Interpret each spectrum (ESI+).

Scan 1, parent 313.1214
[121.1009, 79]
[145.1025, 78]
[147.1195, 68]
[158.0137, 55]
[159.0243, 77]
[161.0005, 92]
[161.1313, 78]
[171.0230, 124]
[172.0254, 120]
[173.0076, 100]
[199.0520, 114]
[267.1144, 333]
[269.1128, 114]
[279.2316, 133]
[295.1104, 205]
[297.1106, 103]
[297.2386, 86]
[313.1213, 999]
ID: Precursor loses H2O to 295.1104, CH2O2 to 267.1144. Fragments with one fitting formula: 121.1009 C9H13+. tR 7.9 min.

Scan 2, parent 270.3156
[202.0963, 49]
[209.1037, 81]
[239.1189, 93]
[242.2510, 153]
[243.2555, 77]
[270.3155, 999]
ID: The ion is C18H40N+. tR 8.3 min.

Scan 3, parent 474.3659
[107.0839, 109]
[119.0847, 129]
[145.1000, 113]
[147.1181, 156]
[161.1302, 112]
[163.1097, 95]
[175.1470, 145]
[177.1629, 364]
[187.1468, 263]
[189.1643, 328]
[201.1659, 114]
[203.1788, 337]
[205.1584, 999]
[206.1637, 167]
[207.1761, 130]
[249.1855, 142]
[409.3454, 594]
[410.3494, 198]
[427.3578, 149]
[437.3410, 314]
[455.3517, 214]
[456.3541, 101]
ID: Fragments with one fitting formula: 119.0847 C9H11+. tR 7.4 min.

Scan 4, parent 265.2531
[95.0835, 65]
[107.0860, 108] (C8H11+)
[109.1028, 57]
[111.1160, 47] (C8H15+)
[113.0928, 91]
[121.0981, 46]
[123.1239, 91]
[125.0963, 76] (C8H13O+)
[135.1167, 242] (C10H15+)
[136.1217, 46]
[137.1354, 60]
[139.1105, 79]
[149.1326, 81] (C11H17+)
[155.1422, 60] (C10H19O+)
[163.1489, 95] (C12H19+)
[165.1636, 113] (C12H21+)
[177.1650, 86]
[191.1791, 107] (C14H23+ loss of C4H10O)
[247.2411, 599] (C18H31+ loss of H2O)
[248.2453, 217]
[265.2533, 999] (C18H33O+ precursor)
ID: C18H33O+; most likely C18H32O as [M+H]+. No structure assigned. tR 8.1 min.

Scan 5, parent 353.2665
[91.0515, 75]
[95.0844, 116]
[107.0846, 95] (C8H11+)
[109.1007, 100] (C8H13+)
[117.0703, 75] (C9H9+)
[121.1017, 156] (C9H13+)
[133.1019, 91] (C10H13+)
[135.1163, 89] (C10H15+)
[137.1331, 85] (C10H17+)
[147.1163, 89] (C11H15+)
[149.1313, 143]
[159.1162, 124] (C12H15+)
[161.1338, 109]
[163.1474, 105] (C12H19+)
[173.1315, 91] (C13H17+)
[187.1469, 155]
[205.1575, 99] (C14H21O+)
[243.2119, 266] (C18H27+)
[261.2203, 999] (C18H29O+ loss of C3H8O3)
[262.2246, 196]
[335.2571, 459] (C21H35O3+ loss of H2O)
[353.2682, 650] (C21H37O4+ precursor)
ID: A weak lead: MG 18:3, C21H36O4, [M+H]+. tR 8.0 min.

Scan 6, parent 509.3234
[98.9839, 326] (H4O4P+)
[104.1071, 50]
[109.1028, 33]
[137.1328, 52] (C10H17+)
[155.0102, 999] (C3H8O5P+)
[156.0148, 61]
[168.0382, 73]
[173.0194, 342]
[229.0481, 350]
[230.0503, 52]
[231.0558, 36]
[247.0588, 164]
[263.2769, 37]
[363.2835, 56]
[423.3622, 43]
[509.3228, 289] (C25H50O8P+ precursor)
ID: A weak lead: LPG O-19:2, C25H49O8P, [M+H]+. tR 8.3 min.

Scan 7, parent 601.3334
[98.9848, 90] (H4O4P+)
[109.1002, 48] (C8H13+)
[111.1145, 30]
[155.0104, 97] (C3H8O5P+)
[173.0246, 42]
[261.0356, 44] (C6H14O9P+)
[267.2667, 33]
[317.0660, 34]
[335.0729, 51] (C9H20O11P+)
[341.3050, 999] (C21H41O3+)
[342.3083, 211]
[343.3153, 75]
[421.2722, 81] (C21H42O6P+)
[565.3090, 94]
[566.3162, 65]
[583.3240, 130] (C27H52O11P+ loss of H2O)
[584.3259, 44]
ID: Likely the lipid LPI 18:0 (C27H53O12P, [M+H]+). tR 7.5 min.

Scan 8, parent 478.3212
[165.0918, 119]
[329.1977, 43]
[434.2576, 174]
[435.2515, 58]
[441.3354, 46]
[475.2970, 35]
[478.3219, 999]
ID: Ion formula probably C33H40N3+. tR 8.0 min.

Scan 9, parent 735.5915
[135.1163, 92] (C10H15+)
[149.1299, 138]
[163.1462, 74]
[165.1288, 81]
[181.1237, 120]
[184.0720, 219] (C9H12O4+•)
[191.1774, 75]
[195.1366, 111]
[205.2020, 102]
[249.1835, 220] (C16H25O2+)
[263.1996, 112] (C17H27O2+)
[324.2765, 94]
[341.2806, 97]
[342.2856, 65]
[357.2771, 81] (C24H37O2+)
[359.2936, 999] (C24H39O2+)
[360.2941, 408]
[361.3069, 86]
[362.1766, 109]
[366.2608, 193]
[367.2638, 75]
[375.2431, 81]
ID: Tentatively CC(CCC(=O)OC1CCC2(C)C(CCC3C2CCC2(C)C(C(C)CCC(=O)O)CCC32)C1)C1CCC2C3CCC4CC(O)CCC4(C)C3CCC12C or a related isomer (C48H78O5, [M+H]+). A better scan would help confirm this. tR 7.7 min.
Candidates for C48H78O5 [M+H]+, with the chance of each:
  CC(CCC(=O)OC1CCC2(C)C(CCC3C2CCC2(C)C(C(C)CCC(=O)O)CCC32)C1)C1CCC2C3CCC4CC(O)CCC4(C)C3CCC12C (18%)
  CC(CCC(=O)OC(=O)CCC(C)C1CCC2C3CCC4CC(O)CCC4(C)C3CCC12C)C1CCC2C3CCC4CC(O)CCC4(C)C3CCC12C (3%)
  something else (79%)

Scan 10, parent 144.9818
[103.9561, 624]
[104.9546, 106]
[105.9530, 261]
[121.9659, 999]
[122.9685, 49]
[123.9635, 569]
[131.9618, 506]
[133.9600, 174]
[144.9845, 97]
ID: Likely inorganic or metal-containing ion. tR 7.4 min.

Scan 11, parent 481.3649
[109.1023, 91]
[121.1007, 119] (C9H13+)
[133.1021, 86] (C10H13+)
[135.1175, 154] (C10H15+)
[147.1163, 95] (C11H15+)
[161.1319, 81] (C12H17+)
[163.1488, 120] (C12H19+)
[173.1322, 75] (C13H17+)
[175.1471, 93] (C13H19+)
[177.1630, 125] (C13H21+)
[189.1643, 84] (C14H21+)
[193.1581, 63] (C13H21O+)
[201.1629, 78] (C15H21+)
[203.1794, 120] (C15H23+)
[215.1787, 104] (C16H23+)
[221.1900, 100] (C15H25O+)
[247.2047, 104] (C17H27O+)
[423.3613, 293]
[424.3650, 167] (C28H49NaO+•)
[441.3727, 999]
[442.3765, 280]
[481.3653, 451] (C30H50NaO3+ precursor)
ID: C30H50NaO3+; most likely C30H50O3 as [M+Na]+. No structure assigned. tR 8.2 min.

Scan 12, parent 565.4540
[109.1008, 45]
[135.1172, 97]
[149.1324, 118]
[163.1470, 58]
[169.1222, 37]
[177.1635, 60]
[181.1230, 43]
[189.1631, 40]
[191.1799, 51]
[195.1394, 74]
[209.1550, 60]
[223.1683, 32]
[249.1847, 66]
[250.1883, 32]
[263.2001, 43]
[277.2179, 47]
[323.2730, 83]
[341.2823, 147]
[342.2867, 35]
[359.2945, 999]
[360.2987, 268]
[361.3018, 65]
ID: Fragments with one fitting formula: 149.1324 C11H17+, 135.1172 C10H15+. tR 7.7 min.

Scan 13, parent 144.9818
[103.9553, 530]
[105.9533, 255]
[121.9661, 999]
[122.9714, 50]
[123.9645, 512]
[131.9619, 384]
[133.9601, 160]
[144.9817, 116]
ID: Likely inorganic or metal-containing ion. tR 8.0 min.

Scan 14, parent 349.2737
[109.0636, 59]
[123.0797, 155] (C8H11O+)
[135.0835, 89]
[151.0763, 36]
[179.1435, 999] (C12H19O+)
[180.1219, 70]
[180.1466, 105]
[248.2023, 97]
[261.2251, 38]
[293.2125, 31]
[316.1771, 32]
[349.2731, 948] (C22H37O3+ precursor)
ID: The ion is C22H37O3+. A better scan would help confirm this. tR 8.1 min.
Candidates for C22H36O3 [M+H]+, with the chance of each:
  12,15-Epoxy-13,14-dimethyleicosa-10,12,14-trienoic acid, CCCCCc1oc(C=CCCCCCCCCC(=O)O)c(C)c1C (37%)
  something else (63%)

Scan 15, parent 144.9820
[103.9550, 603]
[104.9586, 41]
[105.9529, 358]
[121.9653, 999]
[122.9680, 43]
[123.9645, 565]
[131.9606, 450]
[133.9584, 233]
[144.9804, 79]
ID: Likely inorganic or metal-containing ion. tR 7.9 min.

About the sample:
Source: Homo sapiens
MS platform: maXis
Study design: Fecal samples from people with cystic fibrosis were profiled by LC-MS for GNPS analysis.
Material: feces
Clinical group: cystic fibrosis
Title: CF Fecal study
